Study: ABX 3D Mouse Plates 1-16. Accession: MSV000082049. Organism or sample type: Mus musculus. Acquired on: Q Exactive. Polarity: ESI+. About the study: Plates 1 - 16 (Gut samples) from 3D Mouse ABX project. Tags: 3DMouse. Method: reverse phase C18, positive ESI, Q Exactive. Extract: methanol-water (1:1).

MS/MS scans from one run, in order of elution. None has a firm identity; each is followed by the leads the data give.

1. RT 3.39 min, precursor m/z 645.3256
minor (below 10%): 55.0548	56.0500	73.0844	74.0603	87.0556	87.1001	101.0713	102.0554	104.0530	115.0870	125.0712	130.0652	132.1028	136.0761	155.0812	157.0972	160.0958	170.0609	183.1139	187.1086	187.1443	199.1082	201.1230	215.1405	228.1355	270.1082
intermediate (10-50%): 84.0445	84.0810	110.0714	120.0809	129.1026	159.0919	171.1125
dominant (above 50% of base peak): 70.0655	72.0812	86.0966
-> Low-mass fragments fit 159.0919 C10H11N2+, 136.0761 C8H10NO+, 120.0809 C8H10N+, 110.0714 C5H8N3+, 102.0554 C4H8NO2+, 101.0713 C4H9N2O+, 87.0556 C3H7N2O+, 86.0966 C5H12N+, 84.0810 C5H10N+, 84.0445 C4H6NO+, 72.0812 C4H10N+, 70.0655 C4H8N+, 56.0500 C3H6N+. No confident formula. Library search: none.

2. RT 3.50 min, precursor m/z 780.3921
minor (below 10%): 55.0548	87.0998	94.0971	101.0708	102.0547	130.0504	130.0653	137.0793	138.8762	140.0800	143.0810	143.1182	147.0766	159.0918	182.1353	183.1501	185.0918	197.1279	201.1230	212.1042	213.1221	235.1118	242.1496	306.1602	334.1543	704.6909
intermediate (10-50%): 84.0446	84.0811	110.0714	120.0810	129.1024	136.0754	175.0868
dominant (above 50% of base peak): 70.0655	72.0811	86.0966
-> Low-mass fragments fit 159.0918 C10H11N2+, 143.0810 C6H11N2O2+, 130.0653 C9H8N+, 120.0810 C8H10N+, 110.0714 C5H8N3+, 101.0708 C4H9N2O+, 86.0966 C5H12N+, 84.0811 C5H10N+, 84.0446 C4H6NO+, 72.0811 C4H10N+, 70.0655 C4H8N+. No confident formula. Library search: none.

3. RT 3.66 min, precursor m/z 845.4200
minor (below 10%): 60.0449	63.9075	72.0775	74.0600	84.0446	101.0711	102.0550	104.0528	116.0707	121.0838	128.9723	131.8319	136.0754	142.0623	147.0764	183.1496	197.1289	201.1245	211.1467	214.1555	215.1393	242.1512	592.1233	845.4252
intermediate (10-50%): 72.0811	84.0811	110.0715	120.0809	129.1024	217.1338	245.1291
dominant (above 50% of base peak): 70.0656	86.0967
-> Ion formula probably C41H58N8NaO10+. This ion alone may not settle the call. Estimated probability 0.67.
Peak assignments: m/z 845.4252 C41H58N8NaO10+ precursor; m/z 245.1291 C14H17N2O2+; m/z 217.1338 C13H17N2O+; m/z 215.1393 C10H19N2O3+; m/z 214.1555 C10H20N3O2+; m/z 197.1289 C10H17N2O2+; m/z 183.1496 C10H19N2O+; m/z 147.0764 C5H11N2O3+; m/z 142.0623 C8H9NNa+; m/z 136.0754 C8H10NO+; m/z 120.0809 C8H10N+; m/z 116.0707 C5H10NO2+; m/z 110.0715 C5H8N3+; m/z 102.0550 C4H8NO2+; m/z 101.0711 C4H9N2O+; m/z 86.0967 C5H12N+; m/z 84.0811 C5H10N+; m/z 84.0446 C4H6NO+; m/z 74.0600 C3H8NO+; m/z 72.0811 C4H10N+; m/z 70.0656 C4H8N+

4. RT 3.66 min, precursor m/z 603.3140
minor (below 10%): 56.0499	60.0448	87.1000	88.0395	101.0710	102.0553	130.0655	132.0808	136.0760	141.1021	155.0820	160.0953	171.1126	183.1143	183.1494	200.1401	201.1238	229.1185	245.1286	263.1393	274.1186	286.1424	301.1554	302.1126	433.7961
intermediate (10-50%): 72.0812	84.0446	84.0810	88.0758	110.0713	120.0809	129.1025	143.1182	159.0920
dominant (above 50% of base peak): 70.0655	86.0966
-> Ion formula probably C29H43N6O8+. Estimated probability 0.89.
Peak assignments: m/z 301.1554 C17H21N2O3+; m/z 274.1186 C14H16N3O3+; m/z 201.1238 C9H17N2O3+; m/z 183.1494 C10H19N2O+; m/z 171.1126 C8H15N2O2+; m/z 159.0920 C10H11N2+; m/z 143.1182 C7H15N2O+; m/z 136.0760 C8H10NO+; m/z 132.0808 C9H10N+; m/z 130.0655 C9H8N+; m/z 120.0809 C8H10N+; m/z 110.0713 C5H8N3+; m/z 101.0710 C4H9N2O+; m/z 88.0758 C4H10NO+; m/z 86.0966 C5H12N+; m/z 84.0810 C5H10N+; m/z 84.0446 C4H6NO+; m/z 72.0812 C4H10N+; m/z 70.0655 C4H8N+

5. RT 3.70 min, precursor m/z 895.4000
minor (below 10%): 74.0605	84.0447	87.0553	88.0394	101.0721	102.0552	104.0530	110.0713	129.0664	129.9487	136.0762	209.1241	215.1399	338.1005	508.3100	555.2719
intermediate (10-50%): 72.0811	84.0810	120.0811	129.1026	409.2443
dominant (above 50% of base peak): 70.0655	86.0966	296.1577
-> Low-mass fragments fit 136.0762 C8H10NO+, 129.0664 C5H9N2O2+, 120.0811 C8H10N+, 110.0713 C5H8N3+, 102.0552 C4H8NO2+, 88.0394 C3H6NO2+, 87.0553 C3H7N2O+, 86.0966 C5H12N+, 84.0810 C5H10N+, 84.0447 C4H6NO+, 74.0605 C3H8NO+, 72.0811 C4H10N+, 70.0655 C4H8N+. No confident formula. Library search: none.

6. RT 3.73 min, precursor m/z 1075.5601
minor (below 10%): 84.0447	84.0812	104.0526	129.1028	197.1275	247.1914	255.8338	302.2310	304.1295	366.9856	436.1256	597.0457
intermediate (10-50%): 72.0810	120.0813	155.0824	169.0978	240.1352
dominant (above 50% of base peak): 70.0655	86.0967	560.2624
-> Low-mass fragments fit 169.0978 C8H13N2O2+, 120.0813 C8H10N+, 86.0967 C5H12N+, 84.0812 C5H10N+, 84.0447 C4H6NO+, 72.0810 C4H10N+, 70.0655 C4H8N+. No confident formula. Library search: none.

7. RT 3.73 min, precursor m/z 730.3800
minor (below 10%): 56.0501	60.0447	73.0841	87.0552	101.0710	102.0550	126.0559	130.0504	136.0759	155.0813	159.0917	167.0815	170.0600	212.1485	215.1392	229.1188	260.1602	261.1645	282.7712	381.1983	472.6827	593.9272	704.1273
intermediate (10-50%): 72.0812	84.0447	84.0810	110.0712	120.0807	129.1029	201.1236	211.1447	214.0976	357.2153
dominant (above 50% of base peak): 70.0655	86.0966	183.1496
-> Low-mass fragments fit 159.0917 C10H11N2+, 120.0807 C8H10N+, 110.0712 C5H8N3+, 86.0966 C5H12N+, 84.0810 C5H10N+, 84.0447 C4H6NO+, 72.0812 C4H10N+, 70.0655 C4H8N+. No confident formula. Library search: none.

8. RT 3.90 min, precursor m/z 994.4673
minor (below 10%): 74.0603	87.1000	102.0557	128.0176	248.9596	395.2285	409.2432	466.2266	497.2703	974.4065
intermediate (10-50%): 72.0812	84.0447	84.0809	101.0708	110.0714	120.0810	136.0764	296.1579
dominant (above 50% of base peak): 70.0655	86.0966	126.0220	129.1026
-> Low-mass fragments fit 136.0764 C8H10NO+, 120.0810 C8H10N+, 110.0714 C5H8N3+, 102.0557 C4H8NO2+, 101.0708 C4H9N2O+, 86.0966 C5H12N+, 84.0809 C5H10N+, 84.0447 C4H6NO+, 74.0603 C3H8NO+, 72.0812 C4H10N+, 70.0655 C4H8N+. No confident formula. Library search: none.

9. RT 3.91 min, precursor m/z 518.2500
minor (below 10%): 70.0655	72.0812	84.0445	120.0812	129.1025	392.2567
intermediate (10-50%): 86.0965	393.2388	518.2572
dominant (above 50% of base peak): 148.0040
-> Low-mass fragments fit 86.0965 C5H12N+, 70.0655 C4H8N+. No confident formula. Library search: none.

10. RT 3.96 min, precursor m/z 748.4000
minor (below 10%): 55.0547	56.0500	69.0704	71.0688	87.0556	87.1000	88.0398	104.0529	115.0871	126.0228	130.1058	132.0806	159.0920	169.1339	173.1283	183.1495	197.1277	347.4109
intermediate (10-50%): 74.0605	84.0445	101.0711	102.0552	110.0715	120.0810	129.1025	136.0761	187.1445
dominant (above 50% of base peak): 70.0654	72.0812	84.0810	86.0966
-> Low-mass fragments fit 159.0920 C10H11N2+, 136.0761 C8H10NO+, 120.0810 C8H10N+, 110.0715 C5H8N3+, 102.0552 C4H8NO2+, 101.0711 C4H9N2O+, 88.0398 C3H6NO2+, 87.0556 C3H7N2O+, 86.0966 C5H12N+, 84.0810 C5H10N+, 84.0445 C4H6NO+, 74.0605 C3H8NO+, 72.0812 C4H10N+, 70.0654 C4H8N+, 56.0500 C3H6N+, 55.0547 C4H7+. No confident formula. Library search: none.

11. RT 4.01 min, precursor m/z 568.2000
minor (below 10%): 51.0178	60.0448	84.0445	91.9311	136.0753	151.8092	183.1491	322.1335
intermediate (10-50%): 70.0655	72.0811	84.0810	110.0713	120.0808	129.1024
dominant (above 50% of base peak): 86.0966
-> Low-mass fragments fit 120.0808 C8H10N+, 110.0713 C5H8N3+, 86.0966 C5H12N+, 84.0810 C5H10N+, 84.0445 C4H6NO+, 72.0811 C4H10N+, 70.0655 C4H8N+, 60.0448 C2H6NO+. Ranked ion formulas (unconfirmed): C21H34N3O15+, score 0.11. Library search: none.

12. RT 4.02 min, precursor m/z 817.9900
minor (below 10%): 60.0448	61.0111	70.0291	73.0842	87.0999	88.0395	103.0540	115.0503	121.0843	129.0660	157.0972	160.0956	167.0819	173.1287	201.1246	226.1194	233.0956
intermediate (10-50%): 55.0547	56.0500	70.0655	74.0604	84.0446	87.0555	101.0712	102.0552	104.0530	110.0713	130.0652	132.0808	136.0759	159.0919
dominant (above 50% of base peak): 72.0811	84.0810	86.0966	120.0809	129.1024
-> Low-mass fragments fit 173.1287 C8H17N2O2+, 159.0919 C10H11N2+, 136.0759 C8H10NO+, 132.0808 C9H10N+, 130.0652 C9H8N+, 129.0660 C5H9N2O2+, 120.0809 C8H10N+, 110.0713 C5H8N3+, 103.0540 C8H7+, 102.0552 C4H8NO2+, 101.0712 C4H9N2O+, 88.0395 C3H6NO2+, 87.0555 C3H7N2O+, 86.0966 C5H12N+, 84.0810 C5H10N+, 84.0446 C4H6NO+, 74.0604 C3H8NO+, 72.0811 C4H10N+, 70.0655 C4H8N+, 60.0448 C2H6NO+, 56.0500 C3H6N+, 55.0547 C4H7+. No confident formula. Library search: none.

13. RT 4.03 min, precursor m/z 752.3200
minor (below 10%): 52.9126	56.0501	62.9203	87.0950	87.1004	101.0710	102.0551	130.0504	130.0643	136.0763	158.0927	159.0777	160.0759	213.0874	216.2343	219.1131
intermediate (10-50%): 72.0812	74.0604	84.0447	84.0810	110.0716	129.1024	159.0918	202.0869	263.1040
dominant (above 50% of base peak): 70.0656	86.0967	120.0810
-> Low-mass fragments fit 159.0918 C10H11N2+, 136.0763 C8H10NO+, 120.0810 C8H10N+, 110.0716 C5H8N3+, 86.0967 C5H12N+, 84.0810 C5H10N+, 84.0447 C4H6NO+, 74.0604 C3H8NO+, 72.0812 C4H10N+, 70.0656 C4H8N+. Ranked ion formulas (unconfirmed): C30H50N5O17+, score 0.16. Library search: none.

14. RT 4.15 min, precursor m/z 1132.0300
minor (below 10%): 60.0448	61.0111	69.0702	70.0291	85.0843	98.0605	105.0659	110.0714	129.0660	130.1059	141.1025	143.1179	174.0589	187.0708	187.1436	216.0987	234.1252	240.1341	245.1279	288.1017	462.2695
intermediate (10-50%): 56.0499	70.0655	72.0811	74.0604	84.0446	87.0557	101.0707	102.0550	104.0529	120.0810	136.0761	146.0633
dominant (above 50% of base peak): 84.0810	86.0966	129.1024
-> Low-mass fragments fit 136.0761 C8H10NO+, 120.0810 C8H10N+, 110.0714 C5H8N3+, 102.0550 C4H8NO2+, 101.0707 C4H9N2O+, 87.0557 C3H7N2O+, 86.0966 C5H12N+, 84.0810 C5H10N+, 84.0446 C4H6NO+, 74.0604 C3H8NO+, 72.0811 C4H10N+, 70.0655 C4H8N+, 69.0702 C5H9+, 56.0499 C3H6N+. No confident formula. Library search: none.

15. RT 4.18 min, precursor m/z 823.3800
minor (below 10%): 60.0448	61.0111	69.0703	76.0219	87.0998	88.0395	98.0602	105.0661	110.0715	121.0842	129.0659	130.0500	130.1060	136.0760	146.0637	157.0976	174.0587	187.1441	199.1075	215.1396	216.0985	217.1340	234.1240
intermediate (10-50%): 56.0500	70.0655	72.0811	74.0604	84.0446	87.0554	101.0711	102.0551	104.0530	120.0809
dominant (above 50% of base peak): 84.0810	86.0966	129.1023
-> Low-mass fragments fit 157.0976 C7H13N2O2+, 136.0760 C8H10NO+, 120.0809 C8H10N+, 110.0715 C5H8N3+, 102.0551 C4H8NO2+, 101.0711 C4H9N2O+, 88.0395 C3H6NO2+, 87.0554 C3H7N2O+, 86.0966 C5H12N+, 84.0810 C5H10N+, 84.0446 C4H6NO+, 74.0604 C3H8NO+, 72.0811 C4H10N+, 70.0655 C4H8N+, 69.0703 C5H9+, 60.0448 C2H6NO+, 56.0500 C3H6N+. No confident formula. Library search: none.
